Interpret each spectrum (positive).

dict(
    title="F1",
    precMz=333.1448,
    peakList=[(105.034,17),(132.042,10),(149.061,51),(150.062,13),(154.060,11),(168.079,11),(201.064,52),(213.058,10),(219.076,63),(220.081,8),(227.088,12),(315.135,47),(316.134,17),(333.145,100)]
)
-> Tentative composition C17H21N2O5+. The call may need more than this one scan. Retention time: 3.0 min.

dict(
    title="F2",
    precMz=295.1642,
    peakList=[(121.066,11),(129.072,8),(136.075,19,"C8H10NO+"),(139.047,8),(145.061,12,"C5H9N2O3+"),(147.093,12),(148.065,8),(161.090,16),(163.076,8),(177.089,16),(189.124,21),(205.123,100,"C13H17O2+ loss of C2H6N2O2"),(231.111,8),(233.116,27,"C14H17O3+ loss of CH6N2O")]
)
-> C15H23N2O4+; most likely C15H22N2O4 as [M+H]+. No structure assigned. This scan alone may not settle the call. Retention time: 3.3 min.

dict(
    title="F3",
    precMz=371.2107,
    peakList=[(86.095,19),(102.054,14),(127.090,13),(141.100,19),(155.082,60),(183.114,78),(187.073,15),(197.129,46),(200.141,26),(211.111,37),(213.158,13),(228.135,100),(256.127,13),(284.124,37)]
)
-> Fragments with one fitting formula: 102.054 C4H8NO2+. Retention time: 3.4 min.

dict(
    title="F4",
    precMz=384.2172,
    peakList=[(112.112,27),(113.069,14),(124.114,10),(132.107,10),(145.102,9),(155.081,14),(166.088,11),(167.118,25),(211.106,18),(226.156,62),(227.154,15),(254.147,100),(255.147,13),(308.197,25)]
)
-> Fragments with one fitting formula: 167.118 C9H15N2O+, 155.081 C7H11N2O2+, 112.112 C7H14N+. Retention time: 3.6 min.

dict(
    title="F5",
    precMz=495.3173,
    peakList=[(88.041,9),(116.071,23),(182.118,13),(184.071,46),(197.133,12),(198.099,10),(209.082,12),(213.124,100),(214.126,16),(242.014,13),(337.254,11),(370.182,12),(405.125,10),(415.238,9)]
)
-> Fragments with one fitting formula: 116.071 C5H10NO2+. Retention time: 4.1 min.

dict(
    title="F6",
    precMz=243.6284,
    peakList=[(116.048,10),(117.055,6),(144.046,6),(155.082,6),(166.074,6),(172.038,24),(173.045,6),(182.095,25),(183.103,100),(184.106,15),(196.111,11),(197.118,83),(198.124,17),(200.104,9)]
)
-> Unknown. Retention time: 4.6 min.

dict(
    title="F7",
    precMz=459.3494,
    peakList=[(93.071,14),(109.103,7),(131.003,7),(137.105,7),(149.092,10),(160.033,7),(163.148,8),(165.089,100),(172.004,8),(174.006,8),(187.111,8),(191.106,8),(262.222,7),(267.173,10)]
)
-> Fragments with one fitting formula: 163.148 C12H19+, 149.092 C5H13N2O3+. Retention time: 8.5 min.

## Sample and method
Sample origin: Mus musculus
Mass spectrometer: impact
This injection: method: C18 RP-UHPLC, Bruker Maxis Impact, positive ESI; extract: methanol-water (1:1); material: caecum tissue; health: healthy
Dataset: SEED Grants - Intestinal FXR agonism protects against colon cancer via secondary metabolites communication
